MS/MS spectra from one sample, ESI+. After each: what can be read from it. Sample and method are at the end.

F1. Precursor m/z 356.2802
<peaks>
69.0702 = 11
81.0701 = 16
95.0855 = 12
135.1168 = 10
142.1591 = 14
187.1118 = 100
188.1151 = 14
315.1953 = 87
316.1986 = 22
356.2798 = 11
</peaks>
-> Likely formula C20H34O4 ([M+NH4]+, ion C20H38NO4+). A better scan would help confirm this. Retention time: 5.1 min.

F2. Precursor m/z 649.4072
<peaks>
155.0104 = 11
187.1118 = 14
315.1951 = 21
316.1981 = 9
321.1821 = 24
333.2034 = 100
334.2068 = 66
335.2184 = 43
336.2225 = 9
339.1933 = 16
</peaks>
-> Unassigned. Retention time: 5.1 min.

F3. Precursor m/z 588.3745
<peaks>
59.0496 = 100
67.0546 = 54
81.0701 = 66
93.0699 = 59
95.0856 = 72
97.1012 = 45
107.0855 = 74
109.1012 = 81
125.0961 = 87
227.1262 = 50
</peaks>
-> Main product ions: 125.0961 C8H13O+, 109.1012 C8H13+, 107.0855 C8H11+, 95.0856 C7H11+, 81.0701 C6H9+, 59.0496 C3H7O+. Likely formula C30H50O10 ([M+NH4]+, ion C30H54NO10+). Retention time: 5.1 min.

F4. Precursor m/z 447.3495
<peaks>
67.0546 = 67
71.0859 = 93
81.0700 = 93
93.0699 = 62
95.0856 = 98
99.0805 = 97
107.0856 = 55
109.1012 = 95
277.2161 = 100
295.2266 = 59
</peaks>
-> Small ions: 109.1012 C8H13+, 99.0805 C6H11O+, 95.0856 C7H11+, 81.0700 C6H9+, 71.0859 C5H11+. Retention time: 5.1 min.

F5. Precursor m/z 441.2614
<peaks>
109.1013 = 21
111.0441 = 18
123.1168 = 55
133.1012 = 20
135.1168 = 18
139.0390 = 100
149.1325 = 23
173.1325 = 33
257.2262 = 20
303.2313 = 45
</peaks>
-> Fragments: 139.0390 C7H7O3+, 123.1168 C9H15+. Likely formula C27H36O5 ([M+H]+, ion C27H37O5+). Retention time: 5.1 min.

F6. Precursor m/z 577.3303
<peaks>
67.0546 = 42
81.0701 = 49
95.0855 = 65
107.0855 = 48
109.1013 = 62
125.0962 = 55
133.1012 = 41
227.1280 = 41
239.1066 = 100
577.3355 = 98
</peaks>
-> Small ions: 125.0962 C8H13O+, 109.1013 C8H13+, 107.0855 C8H11+, 95.0855 C7H11+, 81.0701 C6H9+. Ranked ion formulas (unconfirmed): C39H45O4+ (92% of fragment height); C31H49N2O6S+ (96% of fragment height). Retention time: 5.1 min.

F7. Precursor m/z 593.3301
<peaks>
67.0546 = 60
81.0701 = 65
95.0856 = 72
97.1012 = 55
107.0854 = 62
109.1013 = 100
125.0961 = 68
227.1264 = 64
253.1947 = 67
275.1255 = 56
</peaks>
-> Tentative composition C30H50NaO10+. Retention time: 5.1 min.

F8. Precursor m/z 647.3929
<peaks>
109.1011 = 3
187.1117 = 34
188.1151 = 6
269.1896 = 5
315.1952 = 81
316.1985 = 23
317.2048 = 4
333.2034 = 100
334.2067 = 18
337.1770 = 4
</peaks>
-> Tentative composition C40H55O7+. This ion alone may not settle the call. Retention time: 5.1 min.

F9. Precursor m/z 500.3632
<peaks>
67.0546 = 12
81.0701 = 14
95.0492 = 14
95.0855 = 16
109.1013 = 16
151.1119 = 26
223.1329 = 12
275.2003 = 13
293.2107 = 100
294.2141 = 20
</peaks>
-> Small ions: 151.1119 C10H15O+, 109.1013 C8H13+, 95.0855 C7H11+, 95.0492 C6H7O+, 81.0701 C6H9+. Retention time: 5.1 min.

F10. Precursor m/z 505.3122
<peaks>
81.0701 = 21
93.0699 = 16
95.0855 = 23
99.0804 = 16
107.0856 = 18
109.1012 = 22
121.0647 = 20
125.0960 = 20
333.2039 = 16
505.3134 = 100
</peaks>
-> Likely formula C24H50O8 ([M+K]+, ion C24H50KO8+). This ion alone may not settle the call. Retention time: 5.1 min.

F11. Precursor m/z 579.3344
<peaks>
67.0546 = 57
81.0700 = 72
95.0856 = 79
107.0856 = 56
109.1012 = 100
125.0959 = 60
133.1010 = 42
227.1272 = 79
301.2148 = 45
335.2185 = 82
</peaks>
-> Small ions: 109.1012 C8H13+, 107.0856 C8H11+, 95.0856 C7H11+, 81.0700 C6H9+, 67.0546 C5H7+. Retention time: 5.1 min.

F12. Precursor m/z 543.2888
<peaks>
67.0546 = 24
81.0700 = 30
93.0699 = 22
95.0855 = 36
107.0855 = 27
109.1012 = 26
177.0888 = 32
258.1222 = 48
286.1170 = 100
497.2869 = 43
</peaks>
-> Small ions: 109.1012 C8H13+, 107.0855 C8H11+, 95.0855 C7H11+, 81.0700 C6H9+, 67.0546 C5H7+. Ranked ion formulas (unconfirmed): C26H43N2O10+ (94% of fragment height). Retention time: 5.1 min.

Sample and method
Organism: Mus musculus
Acquired on: Q Exactive
Preparation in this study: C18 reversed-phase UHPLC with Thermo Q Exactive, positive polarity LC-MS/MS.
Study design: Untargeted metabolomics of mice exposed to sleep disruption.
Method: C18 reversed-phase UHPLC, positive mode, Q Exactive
Treatment: sleep disruption (group not specified)
Strain: C57BL/6N
Data set: ONR MouseStudy
